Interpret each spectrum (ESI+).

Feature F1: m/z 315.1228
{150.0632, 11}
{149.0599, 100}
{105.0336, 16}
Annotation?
Likely Diethylene glycol dibenzoate, O=C(OCCOCCOC(=O)c1ccccc1)c1ccccc1 (C18H18O5, [M+H]+). Confidence 0.84. RT = 5.0 min.
Structure candidates for C18H18O5 [M+H]+, most likely first: Diethylene glycol dibenzoate, O=C(OCCOCCOC(=O)c1ccccc1)c1ccccc1, p=84%; something else, p=16%
Assigned peaks: 105.0336 = C7H5O+ benzoyl; 149.0599 = C9H9O2+ (piece *CCOC(=O)c1ccccc1)

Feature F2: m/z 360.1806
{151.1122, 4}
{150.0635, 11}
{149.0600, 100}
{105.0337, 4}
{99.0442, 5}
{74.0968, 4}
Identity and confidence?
Tentative composition C20H26NO5+. Confidence 0.53. RT = 5.0 min.
Assigned peaks: 99.0442 = C5H7O2+; 105.0337 = C7H5O+; 149.0600 = C9H9O2+

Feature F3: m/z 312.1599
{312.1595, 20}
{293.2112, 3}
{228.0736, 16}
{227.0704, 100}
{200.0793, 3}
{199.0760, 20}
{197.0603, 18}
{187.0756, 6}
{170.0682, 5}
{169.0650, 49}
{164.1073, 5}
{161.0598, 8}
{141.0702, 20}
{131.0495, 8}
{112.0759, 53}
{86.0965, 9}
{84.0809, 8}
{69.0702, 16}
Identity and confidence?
Likely Piperettine, O=C(C=CC=CC=Cc1ccc2c(c1)OCO2)N1CCCCC1 (C19H21NO3, [M+H]+). Confidence 0.72. RT = 5.0 min.
Structure candidates for C19H21NO3 [M+H]+, most likely first: Piperettine, O=C(C=CC=CC=Cc1ccc2c(c1)OCO2)N1CCCCC1, p=72%; something else, p=28%
Assigned peaks: 69.0702 = C5H9+; 84.0809 = C5H10N+ tetrahydropyridinium (piperidine type); 86.0965 = C5H12N+ (piece *N1CCCCC1); 112.0759 = C6H10NO+ (piece *C(=O)N1CCCCC1); 131.0495 = C9H7O+ (loss of C10H15NO2); 141.0702 = C11H9+ (loss of C8H13NO3); 161.0598 = C10H9O2+ (loss of C9H13NO); 164.1073 = C10H14NO+ (piece *C=CC=CC(=O)N1CCCCC1); 169.0650 = C12H9O+ (loss of C7H13NO2); 187.0756 = C12H11O2+ (loss of C7H11NO); 197.0603 = C13H9O2+ (loss of C6H13NO); 199.0760 = C13H11O2+ (piece *C=CC=CC=Cc1ccc2c(c1)OCO2); 227.0704 = C14H11O3+ (piece *C(=O)C=CC=CC=Cc1ccc2c(c1)OCO2); 312.1595 = C19H22NO3+ precursor

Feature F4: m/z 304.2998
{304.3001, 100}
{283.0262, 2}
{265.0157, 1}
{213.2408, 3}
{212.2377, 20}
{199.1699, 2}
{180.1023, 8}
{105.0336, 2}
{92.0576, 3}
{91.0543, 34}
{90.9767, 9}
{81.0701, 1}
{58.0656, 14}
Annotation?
[M]+ of C21H38N: Benzododecinium, CCCCCCCCCCCC[N+](C)(C)Cc1ccccc1, or an isomer much like it. Class: Benzene and substituted derivatives. A better scan would help confirm this. Confidence 0.92. RT = 5.0 min.
Structure candidates for C21H38N [M]+, most likely first: Benzododecinium, CCCCCCCCCCCC[N+](C)(C)Cc1ccccc1, p=92%; something else, p=8%
Assigned peaks: 58.0656 = C3H8N+; 91.0543 = C7H7+; 212.2377 = C14H30N+ (loss of C7H8); 304.3001 = C21H38N+ precursor

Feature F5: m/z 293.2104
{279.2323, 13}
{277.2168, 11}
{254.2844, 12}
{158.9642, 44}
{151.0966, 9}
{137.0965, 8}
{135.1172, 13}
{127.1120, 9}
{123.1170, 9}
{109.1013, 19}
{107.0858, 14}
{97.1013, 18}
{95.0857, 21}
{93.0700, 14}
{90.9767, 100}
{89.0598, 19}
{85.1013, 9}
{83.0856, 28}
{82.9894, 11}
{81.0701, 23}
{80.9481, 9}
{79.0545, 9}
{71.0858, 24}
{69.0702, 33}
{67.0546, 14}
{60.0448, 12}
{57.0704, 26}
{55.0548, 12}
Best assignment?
Tentative composition C18H29O3+. A better scan would help confirm this. Confidence 0.60. RT = 5.1 min.
Assigned peaks: 55.0548 = C4H7+; 57.0704 = C4H9+; 67.0546 = C5H7+; 69.0702 = C5H9+; 71.0858 = C5H11+; 79.0545 = C6H7+; 81.0701 = C6H9+; 83.0856 = C6H11+; 85.1013 = C6H13+; 93.0700 = C7H9+; 95.0857 = C7H11+ (loss of C11H18O3); 97.1013 = C7H13+ (loss of C11H16O3); 107.0858 = C8H11+ (loss of C10H18O3); 109.1013 = C8H13+ (loss of C10H16O3); 123.1170 = C9H15+ (loss of C9H14O3); 127.1120 = C8H15O+ (loss of C10H14O2); 135.1172 = C10H15+ (loss of C8H14O3); 137.0965 = C9H13O+ (loss of C9H16O2)

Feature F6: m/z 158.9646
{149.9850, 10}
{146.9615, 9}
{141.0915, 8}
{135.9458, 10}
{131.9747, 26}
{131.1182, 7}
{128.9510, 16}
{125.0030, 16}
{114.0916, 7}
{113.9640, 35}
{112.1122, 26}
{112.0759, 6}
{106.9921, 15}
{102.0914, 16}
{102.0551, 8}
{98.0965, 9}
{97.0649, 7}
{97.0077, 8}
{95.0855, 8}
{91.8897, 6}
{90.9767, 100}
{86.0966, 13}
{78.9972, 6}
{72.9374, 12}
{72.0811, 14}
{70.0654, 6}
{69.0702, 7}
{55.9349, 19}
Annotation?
Likely inorganic or metal-containing ion. A better scan would help confirm this. Confidence 0.78. RT = 5.1 min

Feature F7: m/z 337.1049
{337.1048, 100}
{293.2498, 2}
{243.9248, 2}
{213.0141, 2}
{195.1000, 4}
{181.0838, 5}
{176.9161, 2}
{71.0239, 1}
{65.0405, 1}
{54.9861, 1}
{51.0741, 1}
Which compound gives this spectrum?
Tentative composition C18H18NaO5+. RT = 5.2 min

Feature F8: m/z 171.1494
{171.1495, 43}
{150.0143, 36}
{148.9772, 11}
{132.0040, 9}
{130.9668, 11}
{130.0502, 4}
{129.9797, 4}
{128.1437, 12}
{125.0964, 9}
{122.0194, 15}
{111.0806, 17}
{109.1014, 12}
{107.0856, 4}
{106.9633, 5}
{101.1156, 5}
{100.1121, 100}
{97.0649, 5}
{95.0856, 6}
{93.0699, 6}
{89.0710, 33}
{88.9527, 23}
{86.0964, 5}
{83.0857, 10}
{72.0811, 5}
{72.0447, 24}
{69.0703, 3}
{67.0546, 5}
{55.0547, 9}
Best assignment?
Ion C9H19N2O+, likely [M+H]+ of C9H18N2O; structure open. Confidence 0.84. RT = 5.2 min.
Assigned peaks: 55.0547 = C4H7+ (loss of C5H12N2O); 67.0546 = C5H7+ (loss of C4H12N2O); 72.0447 = C3H6NO+ (loss of C6H13N); 72.0811 = C4H10N+ (loss of C5H9NO); 83.0857 = C6H11+ (loss of C3H8N2O); 86.0964 = C5H12N+ (loss of C4H7NO); 89.0710 = C3H9N2O+ (loss of C6H10); 93.0699 = C7H9+ (loss of C2H10N2O); 95.0856 = C7H11+ (loss of C2H8N2O); 97.0649 = C6H9O+ (loss of C3H10N2); 100.1121 = C6H14N+ (loss of C3H5NO); 109.1014 = C8H13+ (loss of CH6N2O); 111.0806 = C7H11O+ (loss of C2H8N2); 125.0964 = C8H13O+ (loss of CH6N2); 128.1437 = C8H18N+ (loss of HNCO); 171.1495 = C9H19N2O+ precursor

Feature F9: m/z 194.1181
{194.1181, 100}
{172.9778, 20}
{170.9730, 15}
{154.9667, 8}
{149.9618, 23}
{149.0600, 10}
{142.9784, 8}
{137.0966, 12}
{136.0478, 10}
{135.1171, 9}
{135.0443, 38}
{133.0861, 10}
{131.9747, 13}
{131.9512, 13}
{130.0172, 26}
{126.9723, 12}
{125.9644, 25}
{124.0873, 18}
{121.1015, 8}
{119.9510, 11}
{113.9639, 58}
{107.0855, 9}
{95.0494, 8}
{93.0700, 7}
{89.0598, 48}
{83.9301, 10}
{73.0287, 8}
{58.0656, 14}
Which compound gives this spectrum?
Composition C11H16NO2+; not identified further. A better scan would help confirm this. RT = 5.2 min

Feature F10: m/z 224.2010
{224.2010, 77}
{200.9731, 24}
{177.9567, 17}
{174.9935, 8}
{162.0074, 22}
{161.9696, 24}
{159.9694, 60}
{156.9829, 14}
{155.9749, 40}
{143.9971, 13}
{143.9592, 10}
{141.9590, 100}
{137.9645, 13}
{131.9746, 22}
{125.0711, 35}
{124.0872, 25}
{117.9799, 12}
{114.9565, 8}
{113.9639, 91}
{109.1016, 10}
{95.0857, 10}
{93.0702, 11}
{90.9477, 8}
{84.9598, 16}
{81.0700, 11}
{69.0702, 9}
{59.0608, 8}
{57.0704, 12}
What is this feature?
Tentative composition C14H26NO+. Much of the strong signal is not assigned to this ion. RT = 5.2 min

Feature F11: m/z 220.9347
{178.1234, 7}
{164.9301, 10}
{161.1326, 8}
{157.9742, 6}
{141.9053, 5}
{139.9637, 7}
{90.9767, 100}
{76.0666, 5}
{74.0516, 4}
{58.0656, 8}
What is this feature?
Likely inorganic or metal-containing ion. Confidence 0.80. RT = 5.2 min

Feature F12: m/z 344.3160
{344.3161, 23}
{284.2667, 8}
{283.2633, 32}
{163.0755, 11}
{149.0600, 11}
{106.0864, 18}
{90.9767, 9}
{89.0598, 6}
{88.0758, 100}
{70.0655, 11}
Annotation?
[M+H]+ of C20H41NO3; a weak lead is N,N-bis(2-hydroxyethyl)hexadecanamide, CCCCCCCCCCCCCCCC(=O)N(CCO)CCO or something close to it. Confidence 0.64. RT = 5.3 min.
Structure candidates for C20H41NO3 [M+H]+, most likely first: N,N-bis(2-hydroxyethyl)hexadecanamide, CCCCCCCCCCCCCCCC(=O)N(CCO)CCO, p=64%; 2-(2-hydroxyethylamino)ethyl hexadecanoate, CCCCCCCCCCCCCCCC(=O)OCCNCCO (in silico), p=4%; something else, p=32%
Assigned peaks: 70.0655 = C4H8N+; 88.0758 = C4H10NO+; 106.0864 = C4H12NO2+; 283.2633 = C18H35O2+ (loss of C2H7NO); 344.3161 = C20H42NO3+ precursor

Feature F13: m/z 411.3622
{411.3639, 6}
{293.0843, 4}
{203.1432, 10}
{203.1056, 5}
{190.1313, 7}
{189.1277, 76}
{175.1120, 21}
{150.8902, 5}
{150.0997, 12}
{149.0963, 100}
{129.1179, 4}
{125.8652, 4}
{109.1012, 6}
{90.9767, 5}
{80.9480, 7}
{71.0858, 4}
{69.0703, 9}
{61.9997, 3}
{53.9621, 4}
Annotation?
[M+H]+ of C29H46O; a weak lead is CC(C)=CCCC(C)CCCC(C)=CCCC1(C)CCc2cc(C)c(C)c(C)c2O1 or something close to it. Class: Prenol lipids. Confidence 0.51. RT = 5.3 min.
Structure candidates, most likely first: CC(C)=CCCC(C)CCCC(C)=CCCC1(C)CCc2cc(C)c(C)c(C)c2O1 as [M+H]+, p=9%; CC(C)=CCCC(C)CCCC(C)CCCC1(C)CCc2c(C)c(O)c(C)c(C)c2O1 as [M+H-H2O]+, p=6%; CC(C)=CCCC(C)CCCC(C)=CCCC1(C)CCc2c(C)cc(C)c(C)c2O1 as [M+H]+ (in silico), p=3%; something else, p=82%
Assigned peaks: 69.0703 = C5H9+; 71.0858 = C5H11+; 109.1012 = C8H13+; 149.0963 = C10H13O+; 175.1120 = C12H15O+; 189.1277 = C13H17O+; 203.1432 = C14H19O+; 411.3639 = C29H47O+ precursor

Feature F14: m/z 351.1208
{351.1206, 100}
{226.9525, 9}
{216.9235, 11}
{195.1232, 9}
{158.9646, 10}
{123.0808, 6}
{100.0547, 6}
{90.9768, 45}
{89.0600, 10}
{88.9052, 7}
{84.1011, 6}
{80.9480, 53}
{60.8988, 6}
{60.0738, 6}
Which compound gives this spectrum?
Composition C19H20NaO5+; not identified further. Another ion of the same compound would help confirm this. Much of the strong signal is not assigned to this ion. RT = 5.3 min

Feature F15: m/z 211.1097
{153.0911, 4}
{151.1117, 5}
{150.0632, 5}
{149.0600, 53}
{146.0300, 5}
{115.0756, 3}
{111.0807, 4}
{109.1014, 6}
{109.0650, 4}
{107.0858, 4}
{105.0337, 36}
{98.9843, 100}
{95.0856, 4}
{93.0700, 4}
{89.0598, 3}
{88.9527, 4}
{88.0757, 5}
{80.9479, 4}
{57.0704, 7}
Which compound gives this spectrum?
Tentative composition C8H20O4P+. Confidence 0.71. RT = 5.3 min.
Structure candidates for C8H19O4P [M+H]+, most likely first: Di-n-butyl phosphate, CCCCOP(=O)(O)OCCCC, p=30%; something else, p=70%
Assigned peaks: 57.0704 = C4H9+ (loss of C4H11O4P); 95.0856 = C7H11+ (loss of CH9O4P); 98.9843 = H4O4P+ (loss of C8H16); 107.0858 = C8H11+ (loss of H9O4P); 109.0650 = C7H9O+ (loss of CH11O3P); 109.1014 = C8H13+ (loss of H7O4P)
